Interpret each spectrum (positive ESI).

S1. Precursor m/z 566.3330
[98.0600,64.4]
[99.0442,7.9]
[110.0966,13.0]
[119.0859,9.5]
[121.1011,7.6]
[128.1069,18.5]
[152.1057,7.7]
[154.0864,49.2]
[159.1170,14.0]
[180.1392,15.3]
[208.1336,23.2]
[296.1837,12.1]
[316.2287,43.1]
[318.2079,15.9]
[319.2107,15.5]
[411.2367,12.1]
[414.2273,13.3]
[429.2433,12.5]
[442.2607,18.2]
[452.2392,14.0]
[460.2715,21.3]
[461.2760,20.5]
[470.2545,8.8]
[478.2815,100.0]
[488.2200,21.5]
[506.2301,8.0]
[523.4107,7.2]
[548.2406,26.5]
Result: Ion C30H48NO9+, likely [M+H]+ of C30H47NO9; structure open. Confidence 0.70. RT = 500 s

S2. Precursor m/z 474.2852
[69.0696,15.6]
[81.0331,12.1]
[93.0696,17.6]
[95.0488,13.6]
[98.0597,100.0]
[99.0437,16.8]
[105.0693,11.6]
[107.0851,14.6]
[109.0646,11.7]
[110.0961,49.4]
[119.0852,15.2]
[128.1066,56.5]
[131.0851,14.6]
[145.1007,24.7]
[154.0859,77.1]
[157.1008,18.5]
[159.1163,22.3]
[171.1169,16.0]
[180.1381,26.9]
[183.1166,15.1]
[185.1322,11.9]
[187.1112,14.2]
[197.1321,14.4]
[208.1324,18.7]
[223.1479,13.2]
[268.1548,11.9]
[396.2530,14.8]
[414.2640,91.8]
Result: Mass differences fit C2H4O2 to 414.2640. Fragment formulas: 414.2640 C25H36NO4+, 154.0859 C8H12NO2+, 128.1066 C7H14NO+, 98.0597 C5H8NO+. Tentatively CC(=O)OC(C)C=CC(=O)NC1CC(C)C(CC=C(C)C=CC2OC(C)CC3(CO3)C2O)OC1C or a related isomer (C27H41NO7, [M+H-H2O]+). Confidence 0.51. RT = 502 s.
Structure candidates, most likely first: CC(=O)OC(C)C=CC(=O)NC1CC(C)C(CC=C(C)C=CC2OC(C)CC3(CO3)C2O)OC1C as [M+H-H2O]+ 0.11; CC(=O)OC(C)C=CC(=O)NC1CC(C)C(CC=C(C)C=CC2CC3(CO3)CC(C)(O)O2)OC1C as [M+H-H2O]+ 0.04; CC(=O)OC(C)C=CC(=O)NC1CC(C)C(CC=C(C)C=CC2CC3(C=C(C)O2)CO3)OC1C as [M+H]+ (in silico) 0.03; not listed 0.82

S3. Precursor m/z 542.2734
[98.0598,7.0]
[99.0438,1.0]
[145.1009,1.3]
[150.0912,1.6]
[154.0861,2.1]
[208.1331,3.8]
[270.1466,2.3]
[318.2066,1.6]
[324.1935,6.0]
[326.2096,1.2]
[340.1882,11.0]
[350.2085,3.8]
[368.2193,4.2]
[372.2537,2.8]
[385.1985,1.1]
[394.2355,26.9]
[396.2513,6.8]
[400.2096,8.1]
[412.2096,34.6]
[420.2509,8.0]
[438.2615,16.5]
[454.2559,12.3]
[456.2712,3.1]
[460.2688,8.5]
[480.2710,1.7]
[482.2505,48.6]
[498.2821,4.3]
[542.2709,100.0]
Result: Mass differences fit C2H4O2 to 482.2505. Tentatively Thailanstatin D, CC(=O)OC(C)C=CC(=O)NC1CC(C)C(CC=C(C)C=CC2CC3(CO3)CC(CC(=O)O)O2)OC1C or a related isomer (C28H41NO8, [M+Na]+). Confidence 0.51. RT = 502 s.
Structure candidates for C28H41NO8 [M+Na]+, most likely first: Thailanstatin D, CC(=O)OC(C)C=CC(=O)NC1CC(C)C(CC=C(C)C=CC2CC3(CO3)CC(CC(=O)O)O2)OC1C 0.28; Spliceostatin D, C=C1CC(CC(=O)O)OC(C=CC(C)=CCC2OC(C)C(NC(=O)C=CC(C)OC(C)=O)CC2C)C1O 0.07; C=C1OC12CC(C)(O)OC(C=CC(C)=CCC1OC(C)C(NC(=O)C=CC(C)OC(C)=O)CC1C)C2O 0.05; not listed 0.60

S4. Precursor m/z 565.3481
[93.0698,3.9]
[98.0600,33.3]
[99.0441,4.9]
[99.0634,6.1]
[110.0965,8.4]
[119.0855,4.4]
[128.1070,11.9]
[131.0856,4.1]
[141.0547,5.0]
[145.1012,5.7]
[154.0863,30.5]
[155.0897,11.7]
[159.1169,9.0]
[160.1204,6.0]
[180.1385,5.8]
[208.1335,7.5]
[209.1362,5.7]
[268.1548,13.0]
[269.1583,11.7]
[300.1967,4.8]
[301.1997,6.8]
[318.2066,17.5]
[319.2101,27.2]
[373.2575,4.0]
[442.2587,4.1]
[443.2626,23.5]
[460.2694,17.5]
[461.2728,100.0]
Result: Composition C30H49N2O8+; not identified further. Confidence 0.99. RT = 503 s

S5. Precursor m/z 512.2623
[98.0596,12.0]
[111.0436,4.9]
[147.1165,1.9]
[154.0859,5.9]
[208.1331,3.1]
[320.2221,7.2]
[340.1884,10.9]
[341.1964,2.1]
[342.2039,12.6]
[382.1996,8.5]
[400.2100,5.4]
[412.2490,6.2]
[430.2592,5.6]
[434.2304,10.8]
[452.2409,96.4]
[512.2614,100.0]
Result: Mass differences fit C2H4O2 to 452.2409. Tentatively C=C1CC2(CO2)C(O)C(C=CC(C)=CCC2OC(C)C(NC(=O)C=CC(C)OC(C)=O)CC2C)O1 or a related isomer (C27H39NO7, [M+Na]+). Confidence 0.51. RT = 505 s.
Structure candidates for C27H39NO7 [M+Na]+, most likely first: C=C1CC2(CO2)C(O)C(C=CC(C)=CCC2OC(C)C(NC(=O)C=CC(C)OC(C)=O)CC2C)O1 0.38; CC(=O)OC(C)C=CC(=O)NC1CCC(CC=C(C)C=CC2OC3(CC3)CC3(CO3)C2O)OC1C 0.08; not listed 0.54

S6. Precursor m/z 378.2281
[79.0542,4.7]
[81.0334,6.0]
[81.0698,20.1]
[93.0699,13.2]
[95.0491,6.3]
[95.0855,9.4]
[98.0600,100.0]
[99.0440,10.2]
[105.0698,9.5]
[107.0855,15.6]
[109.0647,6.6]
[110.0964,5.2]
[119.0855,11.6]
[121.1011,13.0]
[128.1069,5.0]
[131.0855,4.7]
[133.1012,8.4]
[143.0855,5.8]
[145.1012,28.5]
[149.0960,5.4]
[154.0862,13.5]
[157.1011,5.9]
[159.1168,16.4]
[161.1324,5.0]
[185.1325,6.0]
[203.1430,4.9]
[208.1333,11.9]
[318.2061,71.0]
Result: Mass differences fit C2H4O2 to 318.2061. Assigned ions: 318.2061 C19H28NO3+, 98.0600 C5H8NO+. Ion C21H32NO5+, likely [M+H]+ of C21H31NO5; structure open. Confidence 0.87. RT = 510 s.
Structure candidates for C21H31NO5 [M+H]+, most likely first: CC(=O)OC(C)C=CC(=O)NC1CC(C)C(CC=C(C)C=CC=O)OC1C (in silico) 0.18; not listed 0.82

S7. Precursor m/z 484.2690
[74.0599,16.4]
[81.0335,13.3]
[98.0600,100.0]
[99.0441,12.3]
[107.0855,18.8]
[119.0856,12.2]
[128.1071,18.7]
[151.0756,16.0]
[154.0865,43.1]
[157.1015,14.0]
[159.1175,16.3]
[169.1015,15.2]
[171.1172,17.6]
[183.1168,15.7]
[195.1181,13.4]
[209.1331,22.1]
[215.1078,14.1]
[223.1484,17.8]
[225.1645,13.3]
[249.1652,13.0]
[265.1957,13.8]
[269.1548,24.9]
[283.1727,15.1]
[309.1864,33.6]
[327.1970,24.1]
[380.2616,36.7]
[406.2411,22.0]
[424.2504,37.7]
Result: Fragments: 209.1331 C16H17+, 154.0865 C8H12NO2+, 107.0855 C8H11+, 98.0600 C5H8NO+. Ion C28H38NO6+, likely [M+H-2H2O]+ of C28H41NO8; structure open. Confidence 0.75. RT = 510 s

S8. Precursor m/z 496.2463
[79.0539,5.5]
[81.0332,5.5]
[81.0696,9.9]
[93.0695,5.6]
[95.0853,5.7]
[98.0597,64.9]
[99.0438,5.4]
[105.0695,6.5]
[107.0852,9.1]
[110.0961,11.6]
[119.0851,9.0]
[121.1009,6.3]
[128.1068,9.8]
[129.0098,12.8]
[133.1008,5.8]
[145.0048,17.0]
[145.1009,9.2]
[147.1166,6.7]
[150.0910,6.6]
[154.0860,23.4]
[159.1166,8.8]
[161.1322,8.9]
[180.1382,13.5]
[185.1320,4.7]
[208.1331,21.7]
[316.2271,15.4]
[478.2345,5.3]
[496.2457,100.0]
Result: Candidate ion formulas, none certain: C25H39NO7P+ (100% of fragment height). If right, neutral C25H38NO7P, [M+H]+. If C25H39NO7P+: assigned ions: 154.0860 C8H12NO2+, 98.0597 C5H8NO+. RT = 510 s

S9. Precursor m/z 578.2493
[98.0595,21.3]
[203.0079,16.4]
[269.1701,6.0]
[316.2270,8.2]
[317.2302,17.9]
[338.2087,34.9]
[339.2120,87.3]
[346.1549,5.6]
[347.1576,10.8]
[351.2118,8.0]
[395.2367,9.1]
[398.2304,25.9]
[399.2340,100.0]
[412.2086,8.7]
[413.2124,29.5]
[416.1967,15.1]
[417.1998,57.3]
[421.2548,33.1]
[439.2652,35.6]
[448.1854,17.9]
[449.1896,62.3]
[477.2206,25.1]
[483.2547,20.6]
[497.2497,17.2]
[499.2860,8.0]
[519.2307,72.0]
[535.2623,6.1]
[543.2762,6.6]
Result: Mass differences fit C6H10O5 to 416.1967. Tentatively Spliceostatin F, CC(=O)OC(C)C=CC(=O)NC1CC(C)C(CC=C(C)C=CC2CC(O)(CCl)CC(CC(=O)O)O2)OC1C or a related isomer (C28H42ClNO8, [M+Na]+). This scan alone may not settle the call. Confidence 0.50. RT = 510 s.
Structure candidates for C28H42ClNO8 [M+Na]+, most likely first: Spliceostatin F, CC(=O)OC(C)C=CC(=O)NC1CC(C)C(CC=C(C)C=CC2CC(O)(CCl)CC(CC(=O)O)O2)OC1C 0.37; not listed 0.63

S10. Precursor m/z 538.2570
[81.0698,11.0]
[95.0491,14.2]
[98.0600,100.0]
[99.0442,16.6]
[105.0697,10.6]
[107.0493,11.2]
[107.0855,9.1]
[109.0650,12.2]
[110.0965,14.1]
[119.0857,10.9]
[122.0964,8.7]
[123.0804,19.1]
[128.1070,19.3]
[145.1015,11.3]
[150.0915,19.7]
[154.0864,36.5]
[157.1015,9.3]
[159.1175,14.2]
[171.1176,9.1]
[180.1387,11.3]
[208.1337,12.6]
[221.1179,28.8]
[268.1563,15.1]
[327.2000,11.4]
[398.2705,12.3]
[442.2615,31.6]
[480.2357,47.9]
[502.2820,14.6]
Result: Ion formula probably C28H41ClNO7+. Another ion of the same compound would help confirm this. Confidence 0.90. RT = 511 s

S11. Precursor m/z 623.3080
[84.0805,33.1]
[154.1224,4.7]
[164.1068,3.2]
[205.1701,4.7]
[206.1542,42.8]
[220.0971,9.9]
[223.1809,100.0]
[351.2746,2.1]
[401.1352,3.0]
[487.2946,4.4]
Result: Assigned ions: 223.1809 C13H23N2O+, 220.0971 C12H14NO3+, 206.1542 C13H20NO+, 205.1701 C13H21N2+, 154.1224 C9H16NO+, 84.0805 C5H10N+. Ion C33H43N4O8+, likely [M+H]+ of C33H42N4O8; structure open. Confidence 0.85. RT = 513 s

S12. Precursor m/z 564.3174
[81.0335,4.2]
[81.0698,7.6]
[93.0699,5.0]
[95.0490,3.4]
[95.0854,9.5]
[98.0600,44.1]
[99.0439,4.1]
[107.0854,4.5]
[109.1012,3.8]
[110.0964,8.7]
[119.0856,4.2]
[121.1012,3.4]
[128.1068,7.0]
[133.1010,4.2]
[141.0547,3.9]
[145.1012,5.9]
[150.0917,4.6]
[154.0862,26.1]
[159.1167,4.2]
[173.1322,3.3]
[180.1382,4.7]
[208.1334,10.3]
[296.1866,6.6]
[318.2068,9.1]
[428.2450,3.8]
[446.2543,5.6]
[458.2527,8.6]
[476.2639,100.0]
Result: Ion C30H46NO9+, likely [M+H]+ of C30H45NO9; structure open. Confidence 0.84. RT = 516 s.
Structure candidates for C30H45NO9 [M+H]+, most likely first: CC(C=CC1OC(CC(=O)O)CC2(CO2)C1O)=CCC1OC(C)C(NC(=O)C=CC(C)OC(=O)C(C)C)CC1C (in silico) 0.14; not listed 0.86

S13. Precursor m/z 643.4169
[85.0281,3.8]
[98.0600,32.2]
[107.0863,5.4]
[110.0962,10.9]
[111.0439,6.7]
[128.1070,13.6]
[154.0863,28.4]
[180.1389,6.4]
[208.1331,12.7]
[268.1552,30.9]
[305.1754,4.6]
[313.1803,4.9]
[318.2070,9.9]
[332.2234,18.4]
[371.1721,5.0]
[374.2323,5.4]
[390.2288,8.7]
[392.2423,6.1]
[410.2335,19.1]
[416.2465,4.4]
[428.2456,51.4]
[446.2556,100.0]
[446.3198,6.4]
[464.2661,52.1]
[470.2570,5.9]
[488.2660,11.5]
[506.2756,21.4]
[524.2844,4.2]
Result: Fragments with one fitting formula: 154.0863 C8H12NO2+, 128.1070 C7H14NO+, 111.0439 C6H7O2+, 110.0962 C7H12N+, 98.0600 C5H8NO+. RT = 519 s

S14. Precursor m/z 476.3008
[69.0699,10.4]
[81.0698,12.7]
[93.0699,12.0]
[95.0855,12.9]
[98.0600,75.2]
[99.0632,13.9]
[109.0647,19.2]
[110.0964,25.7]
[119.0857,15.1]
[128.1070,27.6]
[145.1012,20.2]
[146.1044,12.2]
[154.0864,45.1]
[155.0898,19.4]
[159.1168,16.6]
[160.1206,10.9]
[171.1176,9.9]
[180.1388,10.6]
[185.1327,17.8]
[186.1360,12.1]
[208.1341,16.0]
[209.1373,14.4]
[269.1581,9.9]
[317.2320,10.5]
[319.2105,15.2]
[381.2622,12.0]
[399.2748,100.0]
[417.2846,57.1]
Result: Fragment formulas: 399.2748 C22H39O6+, 154.0864 C8H12NO2+, 98.0600 C5H8NO+. Ion formula probably C27H42NO6+. Confidence 0.87. RT = 525 s

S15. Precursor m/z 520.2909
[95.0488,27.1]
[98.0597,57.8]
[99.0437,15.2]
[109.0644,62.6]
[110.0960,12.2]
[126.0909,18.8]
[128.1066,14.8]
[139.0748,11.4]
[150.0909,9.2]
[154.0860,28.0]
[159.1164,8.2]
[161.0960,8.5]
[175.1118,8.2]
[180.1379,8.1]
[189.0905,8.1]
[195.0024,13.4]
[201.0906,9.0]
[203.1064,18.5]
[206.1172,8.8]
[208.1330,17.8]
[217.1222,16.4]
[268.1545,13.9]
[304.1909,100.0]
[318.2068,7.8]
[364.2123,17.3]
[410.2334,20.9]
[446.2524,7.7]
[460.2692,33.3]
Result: Mass differences fit C2H4O2 to 460.2692. Ion C28H42NO8+, likely [M+H]+ of C28H41NO8; structure open. Confidence 0.74. RT = 528 s.
Structure candidates for C28H41NO8 [M+H]+, most likely first: Thailanstatin D, CC(=O)OC(C)C=CC(=O)NC1CC(C)C(CC=C(C)C=CC2CC3(CO3)CC(CC(=O)O)O2)OC1C 0.19; Spliceostatin D, C=C1CC(CC(=O)O)OC(C=CC(C)=CCC2OC(C)C(NC(=O)C=CC(C)OC(C)=O)CC2C)C1O 0.06; C=C1OC12CC(C)(O)OC(C=CC(C)=CCC1OC(C)C(NC(=O)C=CC(C)OC(C)=O)CC1C)C2O 0.03; not listed 0.72

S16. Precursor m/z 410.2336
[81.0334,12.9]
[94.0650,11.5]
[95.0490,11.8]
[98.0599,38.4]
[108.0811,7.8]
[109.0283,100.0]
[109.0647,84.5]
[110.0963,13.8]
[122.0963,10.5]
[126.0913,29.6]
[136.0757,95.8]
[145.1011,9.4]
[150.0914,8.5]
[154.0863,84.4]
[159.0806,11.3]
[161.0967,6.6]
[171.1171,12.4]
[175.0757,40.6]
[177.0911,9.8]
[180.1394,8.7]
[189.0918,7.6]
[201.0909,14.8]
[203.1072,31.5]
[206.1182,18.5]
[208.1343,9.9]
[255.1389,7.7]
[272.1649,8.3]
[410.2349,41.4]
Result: Ion formula probably C25H32NO4+. Possibly formed in the source. Confidence 0.76. RT = 529 s

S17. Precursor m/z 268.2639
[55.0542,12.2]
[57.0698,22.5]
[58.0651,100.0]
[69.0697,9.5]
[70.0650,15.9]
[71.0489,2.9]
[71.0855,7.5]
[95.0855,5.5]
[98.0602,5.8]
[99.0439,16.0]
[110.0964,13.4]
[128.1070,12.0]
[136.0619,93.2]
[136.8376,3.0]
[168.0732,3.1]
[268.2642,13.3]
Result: Ion C17H34NO+, likely [M+H]+ of C17H33NO; structure open. Confidence 0.75. RT = 532 s.
Structure candidates for C17H33NO [M+H]+, most likely first: CCCCCCCCCCCCCC(=O)NC1CC1 (in silico) 0.08; C=CN(C)C(=O)CCCCCCCCCCCCC (in silico) 0.03; not listed 0.89

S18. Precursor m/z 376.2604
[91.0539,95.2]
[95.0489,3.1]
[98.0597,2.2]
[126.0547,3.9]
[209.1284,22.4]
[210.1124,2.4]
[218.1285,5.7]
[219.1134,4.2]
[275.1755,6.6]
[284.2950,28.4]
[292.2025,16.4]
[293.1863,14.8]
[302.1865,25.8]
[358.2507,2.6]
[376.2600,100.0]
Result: Tentatively CC(C)(C)C(=O)Nc1cc(NC(=O)C(C)(C)C)cc(NC(=O)C(C)(C)C)c1 (C21H33N3O3, [M+H]+). Confidence 0.52. RT = 533 s.
Structure candidates for C21H33N3O3 [M+H]+, most likely first: CC(C)(C)C(=O)Nc1cc(NC(=O)C(C)(C)C)cc(NC(=O)C(C)(C)C)c1 0.52; N-[3,5-bis(2-methylbutanoylamino)phenyl]-2-methylbutanamide, CCC(C)C(=O)Nc1cc(NC(=O)C(C)CC)cc(NC(=O)C(C)CC)c1 0.06; N-[3,5-bis(3-methylbutanoylamino)phenyl]-3-methylbutanamide, CC(C)CC(=O)Nc1cc(NC(=O)CC(C)C)cc(NC(=O)CC(C)C)c1 0.03; not listed 0.39

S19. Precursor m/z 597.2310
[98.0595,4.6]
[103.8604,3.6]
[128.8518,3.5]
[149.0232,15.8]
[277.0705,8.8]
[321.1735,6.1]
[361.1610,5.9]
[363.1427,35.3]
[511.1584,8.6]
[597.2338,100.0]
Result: Candidate ion formulas, none certain: C27H37N2O13+ (86% of fragment height). RT = 534 s

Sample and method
Organism: Burkholderia
MS platform: Orbitrap ID-X
Study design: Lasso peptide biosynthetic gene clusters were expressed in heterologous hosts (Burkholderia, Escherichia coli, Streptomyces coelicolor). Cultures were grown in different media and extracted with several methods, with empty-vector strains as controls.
Extract: butanol
Medium: M9
Method: Orbitrap ID-X LC-MS/MS
Title: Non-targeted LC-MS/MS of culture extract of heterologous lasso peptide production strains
